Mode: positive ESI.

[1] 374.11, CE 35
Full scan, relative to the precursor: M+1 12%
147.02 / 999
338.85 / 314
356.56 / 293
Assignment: Tentative composition C15H20NO10+. This spectrum alone may not be enough to confirm it. Elutes at 1212 s.

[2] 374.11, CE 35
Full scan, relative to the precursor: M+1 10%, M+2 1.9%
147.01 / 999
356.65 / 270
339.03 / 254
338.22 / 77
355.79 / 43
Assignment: Tentative composition C15H20NO10+. This spectrum alone may not be enough to confirm it. Elutes at 1214 s.

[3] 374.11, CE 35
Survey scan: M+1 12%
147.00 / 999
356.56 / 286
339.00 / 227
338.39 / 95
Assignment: Tentative composition C15H20NO10+. This spectrum alone may not be enough to confirm it. Elutes at 1216 s.

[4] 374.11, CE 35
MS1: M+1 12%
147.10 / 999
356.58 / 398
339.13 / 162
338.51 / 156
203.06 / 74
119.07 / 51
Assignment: Tentative composition C15H20NO10+. This spectrum alone may not be enough to confirm it. Elutes at 1353 s.

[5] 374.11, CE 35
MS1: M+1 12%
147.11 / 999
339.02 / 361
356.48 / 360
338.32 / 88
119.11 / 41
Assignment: Tentative composition C15H20NO10+. This spectrum alone may not be enough to confirm it. Elutes at 1354 s.

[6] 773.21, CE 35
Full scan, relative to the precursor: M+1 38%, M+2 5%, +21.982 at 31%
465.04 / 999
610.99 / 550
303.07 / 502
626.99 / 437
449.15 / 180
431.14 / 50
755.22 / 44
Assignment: Tentative composition C33H41O21+. This spectrum alone may not be enough to confirm it. Elutes at 1359 s.

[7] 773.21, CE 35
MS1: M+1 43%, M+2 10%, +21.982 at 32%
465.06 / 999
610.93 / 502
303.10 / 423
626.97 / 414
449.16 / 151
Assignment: Tentative composition C33H41O21+. This spectrum alone may not be enough to confirm it. Elutes at 1361 s.

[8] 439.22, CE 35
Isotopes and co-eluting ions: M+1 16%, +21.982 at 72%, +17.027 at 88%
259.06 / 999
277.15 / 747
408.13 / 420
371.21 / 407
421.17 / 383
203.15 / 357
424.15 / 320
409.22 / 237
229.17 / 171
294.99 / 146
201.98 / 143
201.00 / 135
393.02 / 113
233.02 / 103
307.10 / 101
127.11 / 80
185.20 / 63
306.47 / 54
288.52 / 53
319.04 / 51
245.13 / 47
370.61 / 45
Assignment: Tentative composition C20H31N4O7+. This spectrum alone may not be enough to confirm it. Elutes at 1406 s.

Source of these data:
Listed for the study as a whole: Glycyrrhiza glabra, Glycyrrhiza pallidiflora, Glycyrrhiza uralensis
Instrument: LTQ-FT (Thermo Fisher Scientific)
This injection: isolate: KDRI2022_SE34_GU0001; organism: Glycyrrhiza uralensis; tissue: leaf
Project: Comparison of leaf metabolits among Glycyrrhiza species
Repository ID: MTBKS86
